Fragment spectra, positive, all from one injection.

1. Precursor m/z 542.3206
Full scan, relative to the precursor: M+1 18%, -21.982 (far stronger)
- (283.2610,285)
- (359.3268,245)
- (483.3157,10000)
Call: Best ion formula, uncertain: C26H50NNaO7P+. This ion alone may not settle the call. Retention 81.4 min. Energy setting: 35.

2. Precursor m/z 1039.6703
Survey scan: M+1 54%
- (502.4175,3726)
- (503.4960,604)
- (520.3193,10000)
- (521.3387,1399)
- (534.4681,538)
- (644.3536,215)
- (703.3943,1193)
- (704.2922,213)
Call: Best ion formula, uncertain: C52H101N2O14P2+. This ion alone may not settle the call. Much of the strong signal is not assigned to this ion. Retention 81.4 min. Energy setting: 35.

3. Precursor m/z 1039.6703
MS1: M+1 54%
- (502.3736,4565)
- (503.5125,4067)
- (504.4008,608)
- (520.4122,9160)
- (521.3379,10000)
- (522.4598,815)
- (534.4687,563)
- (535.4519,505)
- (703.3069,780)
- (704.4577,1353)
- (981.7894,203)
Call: Best ion formula, uncertain: C52H101N2O14P2+. This ion alone may not settle the call. Much of the strong signal is not assigned to this ion. Retention 81.4 min. Energy setting: 35.

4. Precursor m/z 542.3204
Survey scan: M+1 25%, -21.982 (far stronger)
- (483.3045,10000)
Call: Best ion formula, uncertain: C26H50NNaO7P+. This ion alone may not settle the call. Retention 81.4 min. Energy setting: 35.

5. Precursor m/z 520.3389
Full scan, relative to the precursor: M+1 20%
- (184.0135,10000)
- (185.1316,535) <C14H17+>
- (502.4166,6748)
- (503.5076,1925)
Call: Best ion formula, uncertain: C26H51NO7P+. A better scan would help confirm this. Retention 81.6 min. Energy setting: 35.

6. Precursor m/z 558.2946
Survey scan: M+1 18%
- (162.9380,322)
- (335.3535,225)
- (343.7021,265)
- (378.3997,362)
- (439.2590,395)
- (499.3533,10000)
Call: Best ion formula, uncertain: C26H50KNO7P+. This ion alone may not settle the call. Much of the strong signal is not assigned to this ion. Retention 81.6 min. Energy setting: 35.

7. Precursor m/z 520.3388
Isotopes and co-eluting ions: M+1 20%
- (184.0290,10000) <C8H9O3P+•>
- (185.1216,721)
- (502.4661,5439)
- (503.4356,2878)
Call: Best ion formula, uncertain: C26H51NO7P+. Retention 81.6 min. Energy setting: 35.

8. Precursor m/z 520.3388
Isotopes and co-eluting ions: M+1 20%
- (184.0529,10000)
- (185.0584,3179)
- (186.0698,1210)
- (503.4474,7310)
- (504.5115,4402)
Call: Best ion formula, uncertain: C26H51NO7P+. A better scan would help confirm this. Retention 81.6 min. Energy setting: 35.

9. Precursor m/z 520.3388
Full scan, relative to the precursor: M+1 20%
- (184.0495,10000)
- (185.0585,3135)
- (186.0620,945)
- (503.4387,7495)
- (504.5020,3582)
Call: Best ion formula, uncertain: C26H51NO7P+. A better scan would help confirm this. Retention 81.7 min. Energy setting: 35.

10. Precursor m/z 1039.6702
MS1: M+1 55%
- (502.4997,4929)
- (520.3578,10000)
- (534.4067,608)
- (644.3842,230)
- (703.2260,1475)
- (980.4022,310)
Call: Best ion formula, uncertain: C52H101N2O14P2+. This ion alone may not settle the call. Much of the strong signal is not assigned to this ion. Retention 81.7 min. Energy setting: 35.

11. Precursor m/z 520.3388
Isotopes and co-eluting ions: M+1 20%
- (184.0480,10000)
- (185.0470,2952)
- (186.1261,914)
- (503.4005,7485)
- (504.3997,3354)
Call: Best ion formula, uncertain: C26H51NO7P+. A better scan would help confirm this. Retention 81.7 min. Energy setting: 35.

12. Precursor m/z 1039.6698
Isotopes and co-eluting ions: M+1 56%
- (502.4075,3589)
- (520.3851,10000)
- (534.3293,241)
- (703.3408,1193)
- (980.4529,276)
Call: Best ion formula, uncertain: C52H101N2O14P2+. This ion alone may not settle the call. Much of the strong signal is not assigned to this ion. Retention 81.7 min. Energy setting: 35.

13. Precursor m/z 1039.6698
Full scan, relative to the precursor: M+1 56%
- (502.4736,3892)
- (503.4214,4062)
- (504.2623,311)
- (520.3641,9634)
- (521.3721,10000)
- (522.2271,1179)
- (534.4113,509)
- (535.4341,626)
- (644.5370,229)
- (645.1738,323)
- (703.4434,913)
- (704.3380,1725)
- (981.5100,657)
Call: Best ion formula, uncertain: C52H101N2O14P2+. This ion alone may not settle the call. Much of the strong signal is not assigned to this ion. Retention 81.7 min. Energy setting: 35.

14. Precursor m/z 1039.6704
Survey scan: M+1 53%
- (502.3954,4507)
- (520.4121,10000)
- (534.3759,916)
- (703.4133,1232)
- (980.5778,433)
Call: Best ion formula, uncertain: C52H101N2O14P2+. This ion alone may not settle the call. Much of the strong signal is not assigned to this ion. Retention 81.8 min. Energy setting: 35.

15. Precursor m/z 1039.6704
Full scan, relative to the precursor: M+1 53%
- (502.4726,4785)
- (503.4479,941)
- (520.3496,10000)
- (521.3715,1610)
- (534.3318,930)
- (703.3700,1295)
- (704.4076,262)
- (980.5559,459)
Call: Best ion formula, uncertain: C52H101N2O14P2+. This ion alone may not settle the call. Much of the strong signal is not assigned to this ion. Retention 81.8 min. Energy setting: 35.

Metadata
Listed for the study as a whole: Petroselinum crispum, blank sample
MS platform: LTQ-FT (Thermo Fisher Scientific)
Sample metadata: cultivar: Paramount; tissue: root; organism: Petroselinum crispum
Dataset: LC-MS analysis of parsley
Accession: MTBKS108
